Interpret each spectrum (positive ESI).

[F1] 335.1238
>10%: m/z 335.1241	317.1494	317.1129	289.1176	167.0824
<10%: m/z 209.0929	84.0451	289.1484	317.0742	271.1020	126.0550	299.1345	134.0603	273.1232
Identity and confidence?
Tentative composition C16H19N2O6+. Retention time: 2.0 min.

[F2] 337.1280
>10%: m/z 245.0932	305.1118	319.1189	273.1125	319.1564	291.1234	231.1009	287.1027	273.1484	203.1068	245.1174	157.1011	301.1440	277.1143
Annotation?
Mass differences fit H2O to 319.1189, CH2O2 to 291.1234, CH2O2 + H2O to 273.1125. No formula scored well. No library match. Retention time: 4.9 min.

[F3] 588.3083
>10%: m/z 588.3076 [precursor]	97.0652 [C6H9O+]	233.1163 [C12H18NaO3+]	104.1073 [C5H14NO+]	570.2952	208.0884	80.0501 [C5H6N+]	133.1014 [C10H13+]	109.1014 [C8H13+]	105.0702 [C8H9+]	93.0704 [C7H9+]	119.0859 [C9H11+]	131.0858 [C10H11+]	167.0703 [C9H11O3+]
Which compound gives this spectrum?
A weak lead: LPC 22:7, C30H48NO7P, [M+Na]+. Another ion of the same compound would help confirm this. Confidence 0.55. Retention time: 10.0 min.

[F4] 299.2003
>10%: m/z 299.2008 [precursor]	267.1377	239.1430 [C17H19O+ (C3H8O lost)]	225.1280 [C16H17O+ (C4H10O lost)]	119.0858 [C9H11+]	281.1907 [C20H25O+ (H2O lost)]	133.1012 [C10H13+]	183.1168 [C14H15+]	145.1014	239.1790	107.0860 [C8H11+]	95.0859 [C7H11+]	171.1164 [C13H15+]	159.1167 [C12H15+]
Annotation?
The ion is C20H27O2+. Confidence 1.00. Retention time: 10.6 min.

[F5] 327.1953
>10%: m/z 327.1949 [precursor]	295.2259	295.1690	81.0705 [C6H9+]	277.2165	95.0860 [C7H11+]	107.0859 [C8H11+]	267.1732	119.0859 [C9H11+]	131.0857 [C10H11+]	95.0497 [C6H7O+]	109.0650 [C7H9O+]	187.2259	133.1012 [C10H13+]
What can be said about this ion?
The ion is C21H27O3+. This scan alone may not settle the call. Confidence 0.98. Retention time: 10.6 min.

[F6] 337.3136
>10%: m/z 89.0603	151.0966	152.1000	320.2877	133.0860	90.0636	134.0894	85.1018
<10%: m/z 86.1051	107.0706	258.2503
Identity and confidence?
[M+NH4]+ of C18H38O4; probably Triethylene Glycol Monododecyl Ether, CCCCCCCCCCCCOCCOCCOCCO or a near isomer. What was isolated is the M+1 isotope of that ion. Confidence 0.73. Retention time: 10.9 min.

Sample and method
Source given for the study: environmental samples
MS platform: Q Exactive
Preparation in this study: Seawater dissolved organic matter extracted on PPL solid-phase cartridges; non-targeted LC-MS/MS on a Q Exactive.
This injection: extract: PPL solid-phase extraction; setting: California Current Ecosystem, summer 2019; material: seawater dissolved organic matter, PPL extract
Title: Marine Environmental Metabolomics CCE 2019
